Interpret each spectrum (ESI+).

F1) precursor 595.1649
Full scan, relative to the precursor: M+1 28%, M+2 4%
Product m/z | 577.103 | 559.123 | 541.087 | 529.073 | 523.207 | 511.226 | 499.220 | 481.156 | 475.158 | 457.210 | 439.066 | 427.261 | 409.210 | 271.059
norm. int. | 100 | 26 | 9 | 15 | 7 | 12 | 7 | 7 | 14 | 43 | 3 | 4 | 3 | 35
Tentative composition C27H31O15+. Some main peaks are unassigned, so the spectrum may be mixed. Eluted at 2064 s. CE 35.

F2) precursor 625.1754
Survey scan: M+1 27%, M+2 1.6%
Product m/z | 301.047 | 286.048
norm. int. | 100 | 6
Tentative composition C28H33O16+. A better scan would help confirm this. Some main peaks are unassigned, so the spectrum may be mixed. Eluted at 2081 s. CE 35.

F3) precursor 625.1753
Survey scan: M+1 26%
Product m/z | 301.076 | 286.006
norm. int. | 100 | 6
Tentative composition C28H33O16+. Eluted at 2082 s. CE 35.
Chance of each structure: Peonidin-3,5-O-di-beta-glucoside, COc1cc(-c2[o+]c3cc(O)cc(OC4OC(CO)C(O)C(O)C4O)c3cc2OC2OC(CO)C(O)C(O)C2O)ccc1O as [M]+, p=18% | COc1cc(-c2[o+]c3cc(O)cc(O)c3cc2OC2OC(CO)C(O)C(O)C2OC2OC(CO)C(O)C(O)C2O)ccc1O as [M]+, p=5% | COc1cc(-c2[o+]c3cc(O)cc(O)c3cc2OC2OC(CO)C(OC3OC(CO)C(O)C(O)C3O)C(O)C2O)ccc1O as [M]+, p=4% | COc1cc(-c2[o+]c3cc(O)cc(O)c3cc2OC2OC(COC3OC(CO)C(O)C(O)C3O)C(O)C(O)C2O)ccc1O as [M]+, p=4% | COc1cc(O)c2c(=O)cc(-c3ccc(OC4OC(COC5OC(CO)C(O)C(O)C5O)C(O)C(O)C4O)c(O)c3)oc2c1 as [M+H]+, p=3% | not listed, p=66%
Peak formulas, by exact mass: 301.076 = C9H17O11+

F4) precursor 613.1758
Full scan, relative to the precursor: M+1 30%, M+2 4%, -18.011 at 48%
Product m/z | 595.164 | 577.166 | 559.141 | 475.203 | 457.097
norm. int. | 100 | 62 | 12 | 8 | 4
Ranked ion formulas (unconfirmed): C30H34N2O8PS+ (score 0.19, explains 91%). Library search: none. Eluted at 2086 s. CE 35.

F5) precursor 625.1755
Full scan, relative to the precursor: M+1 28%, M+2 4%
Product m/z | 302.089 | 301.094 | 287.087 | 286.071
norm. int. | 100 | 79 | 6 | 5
Tentative composition C28H33O16+. A better scan would help confirm this. Some main peaks are unassigned, so the spectrum may be mixed. Eluted at 2086 s. CE 35.

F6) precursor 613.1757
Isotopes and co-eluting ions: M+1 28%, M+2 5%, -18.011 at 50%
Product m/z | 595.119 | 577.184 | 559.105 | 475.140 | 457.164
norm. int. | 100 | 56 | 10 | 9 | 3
Tentative composition C27H33O16+. This ion alone may not settle the call. Some main peaks are unassigned, so the spectrum may be mixed. Eluted at 2087 s. CE 35.

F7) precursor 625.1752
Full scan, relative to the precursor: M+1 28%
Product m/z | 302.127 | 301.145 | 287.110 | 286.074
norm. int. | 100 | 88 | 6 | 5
Tentative composition C28H33O16+. A better scan would help confirm this. Some main peaks are unassigned, so the spectrum may be mixed. Eluted at 2088 s. CE 35.

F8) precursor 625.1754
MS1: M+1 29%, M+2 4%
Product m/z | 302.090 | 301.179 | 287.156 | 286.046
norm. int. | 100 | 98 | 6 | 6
Tentative composition C28H33O16+. A better scan would help confirm this. Some main peaks are unassigned, so the spectrum may be mixed. Eluted at 2089 s. CE 35.

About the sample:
Listed for the study as a whole: Petroselinum crispum, blank sample
Instrument: LTQ-FT (Thermo Fisher Scientific)
Sample metadata: tissue: shoot; treatment: greenhouse grown; cultivar: Paramount
Title: LC-MS analysis of parsley
Repository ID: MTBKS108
